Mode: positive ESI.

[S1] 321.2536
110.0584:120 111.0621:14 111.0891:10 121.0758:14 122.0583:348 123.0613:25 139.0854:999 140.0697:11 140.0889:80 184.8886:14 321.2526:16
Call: Tentative composition C19H33N2O2+. Retention 697 s.
Annotated peaks: 110.0584 = C6H8NO+ | 122.0583 = C7H8NO+ | 139.0854 = C7H11N2O+ | 321.2526 = precursor

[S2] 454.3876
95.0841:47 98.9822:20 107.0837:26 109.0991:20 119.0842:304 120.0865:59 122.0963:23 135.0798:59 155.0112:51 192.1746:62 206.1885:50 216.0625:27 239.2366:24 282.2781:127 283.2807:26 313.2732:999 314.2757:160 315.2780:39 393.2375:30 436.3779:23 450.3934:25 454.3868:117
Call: Tentative composition C27H52NO4+. The call may need more than this one scan. Retention 622 s.
Annotated peaks: 95.0841 = C7H11+ | 119.0842 = C9H11+ | 135.0798 = C9H11O+ | 192.1746 = C13H22N+ | 206.1885 = C14H24N+ | 282.2781 = C18H36NO+ | 313.2732 = C19H37O3+

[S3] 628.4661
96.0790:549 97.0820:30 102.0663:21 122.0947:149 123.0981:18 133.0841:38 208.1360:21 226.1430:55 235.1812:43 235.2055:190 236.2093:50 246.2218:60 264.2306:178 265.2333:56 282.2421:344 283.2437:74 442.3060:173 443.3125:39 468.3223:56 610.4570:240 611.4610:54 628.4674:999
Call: Ranked ion formulas (unconfirmed): C34H66N3O5S+, score 0.12. Neutral losses: H2O to 610.4570. Retention 592 s.

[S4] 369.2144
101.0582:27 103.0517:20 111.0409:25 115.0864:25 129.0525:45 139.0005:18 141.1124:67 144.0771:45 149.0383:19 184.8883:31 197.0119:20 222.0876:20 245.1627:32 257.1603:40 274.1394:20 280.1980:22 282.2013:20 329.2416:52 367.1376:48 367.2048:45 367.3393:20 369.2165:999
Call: By mass alone: 115.0864 C5H11N2O+. Retention 849 s.

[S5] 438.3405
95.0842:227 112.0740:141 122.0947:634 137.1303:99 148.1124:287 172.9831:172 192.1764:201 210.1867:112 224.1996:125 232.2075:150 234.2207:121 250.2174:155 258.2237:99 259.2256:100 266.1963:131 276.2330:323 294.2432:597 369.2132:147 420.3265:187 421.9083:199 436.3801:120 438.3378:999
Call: Neutral losses: H2O to 420.3265. Retention 667 s.

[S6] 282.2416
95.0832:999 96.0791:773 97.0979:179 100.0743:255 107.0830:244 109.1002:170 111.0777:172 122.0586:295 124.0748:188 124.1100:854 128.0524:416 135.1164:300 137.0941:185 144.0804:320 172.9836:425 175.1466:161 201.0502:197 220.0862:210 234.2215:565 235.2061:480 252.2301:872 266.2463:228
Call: Tentative composition C17H32NO2+. Retention 600 s.
Annotated peaks: 95.0832 = C7H11+ | 96.0791 = C6H10N+ | 100.0743 = C5H10NO+ | 107.0830 = C8H11+ | 109.1002 = C8H13+ | 111.0777 = C7H11O+ | 122.0586 = C7H8NO+ | 124.0748 = C7H10NO+ | 124.1100 = C8H14N+ | 135.1164 = C10H15+ | 137.0941 = C9H13O+ | 234.2215 = C16H28N+ (loss of CH4O2) | 235.2061 = C16H27O+ (loss of CH5NO) | 252.2301 = C16H30NO+ (loss of CH2O)

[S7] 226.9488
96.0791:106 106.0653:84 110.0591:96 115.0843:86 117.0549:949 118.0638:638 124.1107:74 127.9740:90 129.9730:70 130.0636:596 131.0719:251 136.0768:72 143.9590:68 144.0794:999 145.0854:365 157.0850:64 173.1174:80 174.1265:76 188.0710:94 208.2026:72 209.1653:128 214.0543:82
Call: Unknown. Retention 888 s.

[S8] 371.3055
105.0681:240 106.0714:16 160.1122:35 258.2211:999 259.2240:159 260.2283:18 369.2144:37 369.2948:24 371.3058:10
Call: Ranked ion formulas (unconfirmed): C24H39N2O+, score 0.61. Top candidate: [M+H]+ of C24H38N2O. Under C24H39N2O+: assigned ions: 258.2211 C18H28N+, 105.0681 C8H9+. Retention 766 s.

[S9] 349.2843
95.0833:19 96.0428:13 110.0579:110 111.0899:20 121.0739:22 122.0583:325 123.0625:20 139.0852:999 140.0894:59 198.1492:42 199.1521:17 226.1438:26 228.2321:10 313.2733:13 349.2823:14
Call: Ranked ion formulas (unconfirmed): C21H37N2O2+, score 0.74. Top candidate: [M+H]+ of C21H36N2O2. Under C21H37N2O2+: assigned ions: 198.1492 C11H20NO2+, 139.0852 C7H11N2O+, 122.0583 C7H8NO+, 110.0579 C6H8NO+. Retention 763 s.

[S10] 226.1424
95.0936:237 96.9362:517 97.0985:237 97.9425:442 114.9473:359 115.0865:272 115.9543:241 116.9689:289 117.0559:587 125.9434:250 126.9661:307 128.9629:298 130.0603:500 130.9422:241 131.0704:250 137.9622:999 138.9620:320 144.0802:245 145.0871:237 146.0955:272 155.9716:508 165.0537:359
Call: Tentative composition C12H20NO3+. Much of the strong signal is not assigned to this ion. Retention 791 s.

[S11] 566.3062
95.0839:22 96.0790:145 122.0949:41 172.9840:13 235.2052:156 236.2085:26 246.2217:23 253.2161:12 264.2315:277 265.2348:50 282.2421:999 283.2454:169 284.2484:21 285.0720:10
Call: Ranked ion formulas (unconfirmed): C31H45NNaO7+, score 0.14; C33H44NO7+, score 0.08. Retention 634 s.

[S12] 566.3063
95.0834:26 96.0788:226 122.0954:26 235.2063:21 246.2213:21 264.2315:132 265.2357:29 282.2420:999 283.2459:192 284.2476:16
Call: Ranked ion formulas (unconfirmed): C26H49NO10P+, score 0.09. Retention 599 s.

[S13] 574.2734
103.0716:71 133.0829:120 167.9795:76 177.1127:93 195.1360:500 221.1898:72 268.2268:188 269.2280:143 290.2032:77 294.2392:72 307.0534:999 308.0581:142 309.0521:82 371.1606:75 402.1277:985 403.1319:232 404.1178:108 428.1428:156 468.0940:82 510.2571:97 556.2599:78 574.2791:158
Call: Ranked ion formulas (unconfirmed): C29H40N3O9+, score 0.11. Retention 611 s.

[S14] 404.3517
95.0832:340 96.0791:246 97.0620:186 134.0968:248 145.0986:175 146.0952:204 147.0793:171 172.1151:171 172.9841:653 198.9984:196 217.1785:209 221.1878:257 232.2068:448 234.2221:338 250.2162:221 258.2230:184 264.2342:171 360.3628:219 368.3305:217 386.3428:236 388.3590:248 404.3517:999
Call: Neutral losses: 2 H2O to 368.3305, CO2 to 360.3628. Retention 605 s.

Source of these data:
Sample origin: Xenorhabdus
Acquired on: impact
Preparation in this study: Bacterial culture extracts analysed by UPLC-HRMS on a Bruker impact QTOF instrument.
Project: Xenorhabdus Photorhabdus GoetheUni
Tags: Xenorhabdus, Photorhabus
